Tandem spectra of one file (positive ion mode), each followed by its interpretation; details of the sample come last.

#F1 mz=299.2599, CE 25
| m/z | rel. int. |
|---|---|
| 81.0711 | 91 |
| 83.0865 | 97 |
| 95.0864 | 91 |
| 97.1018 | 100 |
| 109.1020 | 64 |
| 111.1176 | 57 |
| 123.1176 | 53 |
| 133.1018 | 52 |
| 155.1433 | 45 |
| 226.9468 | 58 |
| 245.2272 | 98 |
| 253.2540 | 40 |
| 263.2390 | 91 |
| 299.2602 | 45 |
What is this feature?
Ion C18H35O3+, likely [M+H]+ of C18H34O3; structure open. (p = 0.78). It comes off at 20.5 min.
Chance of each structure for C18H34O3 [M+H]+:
- 0.08 FA 18:1+1O, CCCCCCCCC1OC1CCCCCCCC(=O)O
- 0.05 10-Oxooctadecanoic acid, CCCCCCCCC(=O)CCCCCCCCC(=O)O
- 0.04 12-Oxooctadecanoic acid, CCCCCCC(=O)CCCCCCCCCCC(=O)O
- 0.83 other
Annotated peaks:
- m/z 81.0711 C6H9+
- m/z 83.0865 C6H11+
- m/z 95.0864 C7H11+
- m/z 97.1018 C7H13+
- m/z 109.1020 C8H13+
- m/z 111.1176 C8H15+
- m/z 123.1176 C9H15+
- m/z 133.1018 C10H13+
- m/z 253.2540 C17H33O+ (loss of CH2O2)
- m/z 263.2390 C18H31O+ (loss of 2 H2O)
- m/z 299.2602 precursor

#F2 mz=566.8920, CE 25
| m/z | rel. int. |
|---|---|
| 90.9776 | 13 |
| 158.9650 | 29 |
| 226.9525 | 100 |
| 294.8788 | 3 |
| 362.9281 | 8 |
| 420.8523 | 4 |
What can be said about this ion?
Reads as inorganic or metal-containing ion. (p = 0.80). It comes off at 20.5 min.

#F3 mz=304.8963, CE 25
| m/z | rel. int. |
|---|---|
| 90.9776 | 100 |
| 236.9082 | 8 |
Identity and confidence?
Reads as inorganic or metal-containing ion. A better scan would help confirm this. (p = 0.76). It comes off at 20.5 min.

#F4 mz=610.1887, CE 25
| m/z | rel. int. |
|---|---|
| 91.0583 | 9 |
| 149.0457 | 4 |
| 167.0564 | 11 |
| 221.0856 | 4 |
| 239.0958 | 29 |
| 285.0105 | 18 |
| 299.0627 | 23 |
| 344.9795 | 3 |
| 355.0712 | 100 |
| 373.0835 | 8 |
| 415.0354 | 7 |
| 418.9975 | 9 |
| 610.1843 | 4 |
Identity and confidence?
Reads as siloxane background ion. (p = 0.95). It comes off at 20.5 min.

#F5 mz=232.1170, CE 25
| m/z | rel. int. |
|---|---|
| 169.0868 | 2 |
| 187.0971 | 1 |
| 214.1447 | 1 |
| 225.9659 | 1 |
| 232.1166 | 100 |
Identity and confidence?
Ion formula probably C8H19NNaO5+. Another ion of the same compound would help confirm this. It comes off at 20.5 min.

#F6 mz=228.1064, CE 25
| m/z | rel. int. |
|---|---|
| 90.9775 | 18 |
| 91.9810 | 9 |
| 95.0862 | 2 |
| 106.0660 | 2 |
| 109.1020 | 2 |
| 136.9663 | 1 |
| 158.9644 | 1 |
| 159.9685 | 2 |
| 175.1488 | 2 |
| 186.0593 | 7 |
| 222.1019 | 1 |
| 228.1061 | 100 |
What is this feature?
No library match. No confident formula. Losses from the precursor: C3H6 to 186.0593. By mass alone: 109.1020 C8H13+, 106.0660 C7H8N+, 95.0862 C7H11+. The spectrum may be mixed. It comes off at 20.5 min.

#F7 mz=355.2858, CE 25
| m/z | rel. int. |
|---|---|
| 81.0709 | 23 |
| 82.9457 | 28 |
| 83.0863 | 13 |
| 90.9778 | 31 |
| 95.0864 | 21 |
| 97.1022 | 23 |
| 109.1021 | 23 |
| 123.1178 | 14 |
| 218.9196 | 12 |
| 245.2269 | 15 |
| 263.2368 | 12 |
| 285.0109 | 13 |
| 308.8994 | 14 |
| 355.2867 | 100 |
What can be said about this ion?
Ion formula probably C21H39O4+. (p = 0.67). It comes off at 20.5 min.
Annotated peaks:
- m/z 81.0709 C6H9+
- m/z 83.0863 C6H11+
- m/z 95.0864 C7H11+
- m/z 97.1022 C7H13+
- m/z 109.1021 C8H13+
- m/z 123.1178 C9H15+
- m/z 355.2867 precursor

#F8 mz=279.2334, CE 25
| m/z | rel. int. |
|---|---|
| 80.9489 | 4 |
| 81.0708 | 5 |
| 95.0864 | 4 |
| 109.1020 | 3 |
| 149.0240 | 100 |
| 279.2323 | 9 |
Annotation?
Composition C18H31O2+; not identified further. A better scan would help confirm this. Some main peaks are unassigned, so the spectrum may be mixed. The spectrum may be mixed. It comes off at 20.5 min.

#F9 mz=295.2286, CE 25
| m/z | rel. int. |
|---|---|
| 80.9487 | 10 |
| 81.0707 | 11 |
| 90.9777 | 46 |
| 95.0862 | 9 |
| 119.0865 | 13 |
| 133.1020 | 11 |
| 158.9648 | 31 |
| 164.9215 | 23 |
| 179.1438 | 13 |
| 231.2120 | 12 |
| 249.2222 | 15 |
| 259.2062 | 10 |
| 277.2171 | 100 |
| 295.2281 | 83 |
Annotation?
Ion C18H31O3+, likely [M+H]+ of C18H30O3; structure open. It comes off at 20.5 min.

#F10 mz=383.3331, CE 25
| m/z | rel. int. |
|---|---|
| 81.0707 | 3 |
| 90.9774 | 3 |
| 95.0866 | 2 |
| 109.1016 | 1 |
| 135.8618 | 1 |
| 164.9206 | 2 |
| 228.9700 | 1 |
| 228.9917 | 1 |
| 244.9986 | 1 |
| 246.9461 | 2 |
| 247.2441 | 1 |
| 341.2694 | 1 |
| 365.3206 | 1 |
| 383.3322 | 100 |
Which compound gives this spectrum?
Composition C27H43O+; not identified further. A better scan would help confirm this. It comes off at 20.5 min.

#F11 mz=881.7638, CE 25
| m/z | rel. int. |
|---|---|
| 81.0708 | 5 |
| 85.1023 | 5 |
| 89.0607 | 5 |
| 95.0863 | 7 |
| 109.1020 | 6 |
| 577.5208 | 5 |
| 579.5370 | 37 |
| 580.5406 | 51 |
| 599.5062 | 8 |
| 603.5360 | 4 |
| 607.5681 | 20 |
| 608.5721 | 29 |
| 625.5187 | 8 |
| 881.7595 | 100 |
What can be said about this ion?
Composition C55H102NaO6+; not identified further. Likely class: Glycerolipids. (p = 0.94) The spectrum may be mixed. It comes off at 20.5 min.
Annotated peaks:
- m/z 81.0708 C6H9+
- m/z 85.1023 C6H13+
- m/z 95.0863 C7H11+
- m/z 109.1020 C8H13+
- m/z 577.5208 C35H70NaO4+
- m/z 579.5370 C35H72NaO4+
- m/z 603.5360 C37H72NaO4+
- m/z 607.5681 C37H76NaO4+
- m/z 881.7595 precursor

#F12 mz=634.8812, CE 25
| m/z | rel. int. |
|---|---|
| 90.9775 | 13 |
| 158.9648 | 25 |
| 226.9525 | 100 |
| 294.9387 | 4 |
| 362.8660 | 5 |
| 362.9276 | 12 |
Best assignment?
Reads as inorganic or metal-containing ion. (p = 0.80). It comes off at 20.6 min.

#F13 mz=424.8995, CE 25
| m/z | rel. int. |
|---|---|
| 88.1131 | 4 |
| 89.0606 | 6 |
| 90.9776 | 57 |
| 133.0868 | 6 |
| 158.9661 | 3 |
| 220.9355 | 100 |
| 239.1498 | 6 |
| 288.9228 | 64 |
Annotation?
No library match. No confident formula. By mass alone: 133.0868 C6H13O3+, 89.0606 C4H9O2+. It comes off at 20.6 min.

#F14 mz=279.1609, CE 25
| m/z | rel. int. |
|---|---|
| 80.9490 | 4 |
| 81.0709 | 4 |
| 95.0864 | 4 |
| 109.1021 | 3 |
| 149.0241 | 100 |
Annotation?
Ion C16H23O4+, likely [M+H]+ of C16H22O4; structure open. Likely class: Benzene and substituted derivatives. (p = 0.95). It comes off at 20.6 min.
Chance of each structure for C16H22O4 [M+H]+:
- 0.30 Dibutyl phthalate, CCCCOC(=O)c1ccccc1C(=O)OCCCC
- 0.08 Diisobutyl phthalate, CC(C)COC(=O)c1ccccc1C(=O)OCC(C)C
- 0.62 other
Annotated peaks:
- m/z 81.0709 C6H9+
- m/z 95.0864 C7H11+
- m/z 149.0241 C8H5O3+

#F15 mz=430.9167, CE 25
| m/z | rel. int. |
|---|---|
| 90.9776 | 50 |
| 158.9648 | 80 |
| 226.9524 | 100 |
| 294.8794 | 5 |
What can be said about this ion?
Reads as salt cluster ion (C6H6O12Na7+). (p = 0.84). It comes off at 20.6 min.

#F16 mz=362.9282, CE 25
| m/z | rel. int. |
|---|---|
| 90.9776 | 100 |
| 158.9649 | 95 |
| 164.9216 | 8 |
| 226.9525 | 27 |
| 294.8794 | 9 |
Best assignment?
Reads as salt cluster ion (C5H5O10Na6+). (p = 0.94). It comes off at 20.6 min.

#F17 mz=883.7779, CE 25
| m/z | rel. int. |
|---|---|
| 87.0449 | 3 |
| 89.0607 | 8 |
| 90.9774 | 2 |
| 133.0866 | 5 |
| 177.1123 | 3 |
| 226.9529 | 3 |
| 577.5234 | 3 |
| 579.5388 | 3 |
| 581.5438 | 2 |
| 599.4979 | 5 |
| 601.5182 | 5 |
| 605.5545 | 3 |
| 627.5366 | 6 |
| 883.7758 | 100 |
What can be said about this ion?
Ion formula probably C55H104NaO6+. Likely class: Glycerolipids. A better scan would help confirm this. (p = 0.73). It comes off at 20.6 min.
Annotated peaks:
- m/z 87.0449 C4H7O2+
- m/z 627.5366 C39H72NaO4+
- m/z 883.7758 precursor

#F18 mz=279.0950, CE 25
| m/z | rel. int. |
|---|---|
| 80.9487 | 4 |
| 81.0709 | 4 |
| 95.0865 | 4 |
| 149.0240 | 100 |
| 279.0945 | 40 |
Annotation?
Ion formula probably C18H16OP+. A better scan would help confirm this. Some main peaks are unassigned, so the spectrum may be mixed. The spectrum may be mixed. It comes off at 20.6 min.

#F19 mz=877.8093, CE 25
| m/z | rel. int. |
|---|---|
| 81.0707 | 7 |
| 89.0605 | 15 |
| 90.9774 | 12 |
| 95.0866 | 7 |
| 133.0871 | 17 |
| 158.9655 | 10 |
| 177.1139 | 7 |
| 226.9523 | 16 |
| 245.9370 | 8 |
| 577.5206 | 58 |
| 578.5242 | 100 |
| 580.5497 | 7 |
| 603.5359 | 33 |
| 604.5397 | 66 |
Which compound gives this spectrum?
Composition C55H106NO6+; not identified further. The selected precursor is its M+1 isotope peak. It comes off at 20.6 min.

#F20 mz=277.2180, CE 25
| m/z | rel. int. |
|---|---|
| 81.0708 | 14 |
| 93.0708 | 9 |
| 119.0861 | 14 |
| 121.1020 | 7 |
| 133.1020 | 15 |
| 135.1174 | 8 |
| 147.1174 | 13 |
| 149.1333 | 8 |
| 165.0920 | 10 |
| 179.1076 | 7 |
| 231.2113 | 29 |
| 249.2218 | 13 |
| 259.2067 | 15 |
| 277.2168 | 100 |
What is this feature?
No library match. No confident formula. By mass alone: 149.1333 C11H17+, 147.1174 C11H15+, 135.1174 C10H15+, 133.1020 C10H13+, 121.1020 C9H13+, 119.0861 C9H11+, 93.0708 C7H9+, 81.0708 C6H9+. It comes off at 20.6 min.

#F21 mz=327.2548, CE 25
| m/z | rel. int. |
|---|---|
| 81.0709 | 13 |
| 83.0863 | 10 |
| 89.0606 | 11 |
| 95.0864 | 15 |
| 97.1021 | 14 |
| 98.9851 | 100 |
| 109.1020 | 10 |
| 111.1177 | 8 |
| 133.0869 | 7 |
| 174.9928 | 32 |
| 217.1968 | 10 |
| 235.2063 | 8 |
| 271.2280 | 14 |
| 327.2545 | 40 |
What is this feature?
Composition C19H35O4+; not identified further. A better scan would help confirm this. It comes off at 20.6 min.

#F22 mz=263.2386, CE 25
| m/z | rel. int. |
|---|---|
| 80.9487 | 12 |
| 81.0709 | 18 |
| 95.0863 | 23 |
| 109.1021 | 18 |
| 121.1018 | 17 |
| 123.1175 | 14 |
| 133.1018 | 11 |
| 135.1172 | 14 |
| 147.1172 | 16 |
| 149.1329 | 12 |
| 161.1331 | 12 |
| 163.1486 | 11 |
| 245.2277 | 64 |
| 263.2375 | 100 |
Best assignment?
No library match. Candidate ion formulas, none certain: C18H31O+ 0.94. Assuming C18H31O+: assigned ions: 245.2277 C18H29+, 163.1486 C12H19+, 161.1331 C12H17+, 149.1329 C11H17+, 147.1172 C11H15+, 135.1172 C10H15+, 133.1018 C10H13+, 123.1175 C9H15+, 121.1018 C9H13+, 109.1021 C8H13+, 95.0863 C7H11+, 81.0709 C6H9+. Losses from the precursor: H2O to 245.2277. It comes off at 20.6 min.

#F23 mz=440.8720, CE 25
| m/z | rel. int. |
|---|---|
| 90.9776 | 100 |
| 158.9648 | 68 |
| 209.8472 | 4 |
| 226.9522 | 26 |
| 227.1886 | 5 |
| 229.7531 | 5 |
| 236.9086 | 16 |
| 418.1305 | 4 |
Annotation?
Reads as inorganic or metal-containing ion. (p = 0.80). It comes off at 20.6 min.

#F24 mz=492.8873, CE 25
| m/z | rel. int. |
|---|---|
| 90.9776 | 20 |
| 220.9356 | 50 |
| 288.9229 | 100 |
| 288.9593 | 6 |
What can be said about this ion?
Reads as inorganic or metal-containing ion. (p = 0.80). It comes off at 20.6 min.

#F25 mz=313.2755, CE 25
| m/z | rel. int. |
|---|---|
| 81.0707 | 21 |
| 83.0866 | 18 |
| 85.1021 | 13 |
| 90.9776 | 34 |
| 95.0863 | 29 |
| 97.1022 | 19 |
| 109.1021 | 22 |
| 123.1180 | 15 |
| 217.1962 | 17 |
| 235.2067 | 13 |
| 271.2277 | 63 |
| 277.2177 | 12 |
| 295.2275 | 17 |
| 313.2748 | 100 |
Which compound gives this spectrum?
Composition C19H37O3+; not identified further. (p = 0.99). It comes off at 20.6 min.
Annotated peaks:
- m/z 81.0707 C6H9+
- m/z 83.0866 C6H11+
- m/z 85.1021 C6H13+
- m/z 95.0863 C7H11+
- m/z 97.1022 C7H13+
- m/z 109.1021 C8H13+
- m/z 123.1180 C9H15+
- m/z 217.1962 C16H25+ (loss of C3H12O3)
- m/z 235.2067 C16H27O+ (loss of C3H10O2)
- m/z 313.2748 precursor

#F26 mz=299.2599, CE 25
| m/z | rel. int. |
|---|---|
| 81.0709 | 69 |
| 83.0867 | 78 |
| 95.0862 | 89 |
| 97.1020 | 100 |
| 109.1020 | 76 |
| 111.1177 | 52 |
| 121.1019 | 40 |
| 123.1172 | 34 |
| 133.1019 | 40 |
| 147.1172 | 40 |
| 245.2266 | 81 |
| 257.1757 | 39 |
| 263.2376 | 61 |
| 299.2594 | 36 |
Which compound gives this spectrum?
Ion C18H35O3+, likely [M+H]+ of C18H34O3; structure open. (p = 0.79). It comes off at 20.6 min.
Chance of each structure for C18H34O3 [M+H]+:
- 0.08 FA 18:1+1O, CCCCCCCCC1OC1CCCCCCCC(=O)O
- 0.05 10-Oxooctadecanoic acid, CCCCCCCCC(=O)CCCCCCCCC(=O)O
- 0.04 12-Oxooctadecanoic acid, CCCCCCC(=O)CCCCCCCCCCC(=O)O
- 0.83 other
Annotated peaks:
- m/z 81.0709 C6H9+
- m/z 83.0867 C6H11+
- m/z 95.0862 C7H11+
- m/z 97.1020 C7H13+
- m/z 109.1020 C8H13+
- m/z 111.1177 C8H15+
- m/z 121.1019 C9H13+
- m/z 123.1172 C9H15+
- m/z 133.1019 C10H13+
- m/z 147.1172 C11H15+
- m/z 299.2594 precursor

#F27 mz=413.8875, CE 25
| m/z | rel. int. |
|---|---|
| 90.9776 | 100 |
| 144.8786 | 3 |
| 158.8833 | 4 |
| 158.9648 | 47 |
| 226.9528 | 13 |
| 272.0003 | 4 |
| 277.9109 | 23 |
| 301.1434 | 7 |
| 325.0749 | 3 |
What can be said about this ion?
Reads as inorganic or metal-containing ion. (p = 0.80). It comes off at 20.6 min.

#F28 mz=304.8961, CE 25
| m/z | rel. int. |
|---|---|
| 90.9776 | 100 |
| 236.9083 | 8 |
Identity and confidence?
Reads as inorganic or metal-containing ion. A better scan would help confirm this. (p = 0.78). It comes off at 20.6 min.

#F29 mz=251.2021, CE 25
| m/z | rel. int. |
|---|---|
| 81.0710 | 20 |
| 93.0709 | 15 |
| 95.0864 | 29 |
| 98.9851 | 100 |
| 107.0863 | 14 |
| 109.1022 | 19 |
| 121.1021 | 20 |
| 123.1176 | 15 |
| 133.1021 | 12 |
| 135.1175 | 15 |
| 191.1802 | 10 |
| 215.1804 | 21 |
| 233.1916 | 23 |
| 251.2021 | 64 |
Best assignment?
Composition C16H27O2+; not identified further. (p = 1.00). It comes off at 20.6 min.
Annotated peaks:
- m/z 81.0710 C6H9+
- m/z 93.0709 C7H9+
- m/z 95.0864 C7H11+
- m/z 107.0863 C8H11+
- m/z 109.1022 C8H13+
- m/z 121.1021 C9H13+
- m/z 123.1176 C9H15+
- m/z 133.1021 C10H13+
- m/z 135.1175 C10H15+
- m/z 191.1802 C14H23+ (loss of C2H4O2)
- m/z 215.1804 C16H23+ (loss of 2 H2O)
- m/z 233.1916 C16H25O+ (loss of H2O)
- m/z 251.2021 precursor

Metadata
Organism: Mus musculus
Acquired on: Thermo Q Exactive Plus Orbitrap
Sample: material: liver; time: 16 weeks; genotype: wild type; method: positive mode, reversed phase C18; treatment: high-fat diet; chromatography: Reversed phase; ACQUITY UPLC CSH C18 (100 x 2.1mm,1.7um)
Data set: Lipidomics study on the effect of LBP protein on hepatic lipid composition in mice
